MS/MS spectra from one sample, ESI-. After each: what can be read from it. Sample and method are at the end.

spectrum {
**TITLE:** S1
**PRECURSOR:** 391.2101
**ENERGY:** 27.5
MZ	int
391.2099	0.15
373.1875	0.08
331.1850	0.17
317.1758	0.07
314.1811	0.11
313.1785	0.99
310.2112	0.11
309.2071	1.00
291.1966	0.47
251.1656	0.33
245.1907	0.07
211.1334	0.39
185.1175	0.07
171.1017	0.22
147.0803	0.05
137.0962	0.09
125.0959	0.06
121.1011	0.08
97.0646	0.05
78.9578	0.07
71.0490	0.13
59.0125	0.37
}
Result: Reads as metal adduct ion. Estimated probability 0.51.

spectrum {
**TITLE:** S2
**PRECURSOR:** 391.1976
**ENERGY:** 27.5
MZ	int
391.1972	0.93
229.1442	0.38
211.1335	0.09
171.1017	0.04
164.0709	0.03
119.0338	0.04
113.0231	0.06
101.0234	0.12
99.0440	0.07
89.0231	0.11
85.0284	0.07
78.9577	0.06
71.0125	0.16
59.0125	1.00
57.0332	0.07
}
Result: Formula candidates: C19H27N4O5- (90% of fragment height).

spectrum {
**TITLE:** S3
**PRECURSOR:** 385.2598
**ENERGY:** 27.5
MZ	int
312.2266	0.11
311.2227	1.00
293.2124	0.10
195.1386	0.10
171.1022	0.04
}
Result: Formula candidates: C21H37O6- (31% of fragment height).

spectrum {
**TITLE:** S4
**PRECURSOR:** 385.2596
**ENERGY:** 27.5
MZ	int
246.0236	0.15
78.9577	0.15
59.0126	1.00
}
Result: C21H37O6-; most likely C21H38O6 as [M-H]-. No structure assigned.

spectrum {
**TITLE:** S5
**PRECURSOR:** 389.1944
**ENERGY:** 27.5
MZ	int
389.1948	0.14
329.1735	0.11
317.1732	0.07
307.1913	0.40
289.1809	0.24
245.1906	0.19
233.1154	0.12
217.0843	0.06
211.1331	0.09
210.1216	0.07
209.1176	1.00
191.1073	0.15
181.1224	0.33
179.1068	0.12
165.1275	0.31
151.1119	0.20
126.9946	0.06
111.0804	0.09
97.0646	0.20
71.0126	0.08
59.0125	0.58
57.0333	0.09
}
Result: Losses from the precursor: C2H4O2 to 329.1735.

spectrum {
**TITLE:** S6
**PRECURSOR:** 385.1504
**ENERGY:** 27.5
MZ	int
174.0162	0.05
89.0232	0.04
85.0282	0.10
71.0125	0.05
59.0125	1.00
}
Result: Best ion formula, uncertain: C18H25O9-. This spectrum alone may not be enough to confirm it.

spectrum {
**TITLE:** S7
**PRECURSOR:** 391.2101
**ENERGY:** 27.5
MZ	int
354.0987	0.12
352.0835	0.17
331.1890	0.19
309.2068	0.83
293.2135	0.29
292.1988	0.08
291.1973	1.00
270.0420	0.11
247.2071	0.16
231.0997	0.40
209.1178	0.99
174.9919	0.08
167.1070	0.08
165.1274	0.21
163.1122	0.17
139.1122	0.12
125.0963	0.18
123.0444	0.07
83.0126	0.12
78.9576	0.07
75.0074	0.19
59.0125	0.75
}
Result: Losses from the precursor: C2H4O2 to 331.1890.

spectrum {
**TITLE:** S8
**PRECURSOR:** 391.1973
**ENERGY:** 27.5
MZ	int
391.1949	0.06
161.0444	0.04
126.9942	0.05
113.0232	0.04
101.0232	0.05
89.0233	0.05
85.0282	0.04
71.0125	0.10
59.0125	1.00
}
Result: Best ion formula, uncertain: C18H31O9-. This spectrum alone may not be enough to confirm it.

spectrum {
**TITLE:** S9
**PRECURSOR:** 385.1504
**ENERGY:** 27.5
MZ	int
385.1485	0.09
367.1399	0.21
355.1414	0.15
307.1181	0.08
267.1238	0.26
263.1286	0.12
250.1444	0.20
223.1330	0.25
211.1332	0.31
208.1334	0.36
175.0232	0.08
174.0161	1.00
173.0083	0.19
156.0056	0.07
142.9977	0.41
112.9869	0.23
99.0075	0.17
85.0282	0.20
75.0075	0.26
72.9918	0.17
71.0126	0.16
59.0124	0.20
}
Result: Losses from the precursor: H2O to 367.1399, CH2O to 355.1414.

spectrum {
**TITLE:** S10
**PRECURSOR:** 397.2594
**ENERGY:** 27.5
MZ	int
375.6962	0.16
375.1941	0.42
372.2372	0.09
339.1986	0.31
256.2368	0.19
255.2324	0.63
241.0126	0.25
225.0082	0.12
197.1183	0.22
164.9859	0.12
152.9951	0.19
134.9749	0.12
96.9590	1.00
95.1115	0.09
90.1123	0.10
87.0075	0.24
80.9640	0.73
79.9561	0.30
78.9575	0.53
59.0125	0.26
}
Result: Best ion formula, uncertain: C22H37O6-. Much of the strong signal is not assigned to this ion.

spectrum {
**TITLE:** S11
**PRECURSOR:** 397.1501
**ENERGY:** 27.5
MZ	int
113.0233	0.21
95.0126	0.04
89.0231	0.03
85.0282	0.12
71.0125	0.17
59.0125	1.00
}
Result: Best ion formula, uncertain: C19H25O9-.

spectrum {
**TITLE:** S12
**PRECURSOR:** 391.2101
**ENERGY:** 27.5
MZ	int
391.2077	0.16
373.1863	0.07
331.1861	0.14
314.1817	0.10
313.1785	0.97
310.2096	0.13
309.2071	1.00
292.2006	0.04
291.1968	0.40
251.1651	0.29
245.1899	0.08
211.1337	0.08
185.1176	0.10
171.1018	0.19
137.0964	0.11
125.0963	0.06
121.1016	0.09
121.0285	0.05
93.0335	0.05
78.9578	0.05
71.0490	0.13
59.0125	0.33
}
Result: Reads as metal adduct ion. Estimated probability 0.51.

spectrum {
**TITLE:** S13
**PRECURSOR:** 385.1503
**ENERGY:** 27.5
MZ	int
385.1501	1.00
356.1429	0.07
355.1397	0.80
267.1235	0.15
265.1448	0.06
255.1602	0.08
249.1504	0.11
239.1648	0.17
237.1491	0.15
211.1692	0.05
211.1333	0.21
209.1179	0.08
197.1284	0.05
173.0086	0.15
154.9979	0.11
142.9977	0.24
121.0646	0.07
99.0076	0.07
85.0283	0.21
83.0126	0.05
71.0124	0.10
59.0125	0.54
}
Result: Losses from the precursor: CH2O to 355.1397, C6H8O6 to 209.1179.

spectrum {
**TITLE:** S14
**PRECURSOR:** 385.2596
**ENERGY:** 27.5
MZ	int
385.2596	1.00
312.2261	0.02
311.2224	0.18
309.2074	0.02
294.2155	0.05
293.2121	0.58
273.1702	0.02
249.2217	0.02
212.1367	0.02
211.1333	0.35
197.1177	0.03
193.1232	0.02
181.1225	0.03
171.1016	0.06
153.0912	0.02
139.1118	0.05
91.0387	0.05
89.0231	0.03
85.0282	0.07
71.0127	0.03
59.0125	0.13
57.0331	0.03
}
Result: The ion is C21H37O6-.

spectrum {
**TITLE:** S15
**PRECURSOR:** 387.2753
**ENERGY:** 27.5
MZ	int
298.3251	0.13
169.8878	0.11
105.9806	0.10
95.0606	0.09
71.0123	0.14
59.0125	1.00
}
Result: Best ion formula, uncertain: C21H39O6-.

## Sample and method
Species named by the depositors: Cucurbita moschata
Acquired on: Q Exactive
Title: Reference metabolome of Cucurbita moschata, several tissues, redundant spectra removed
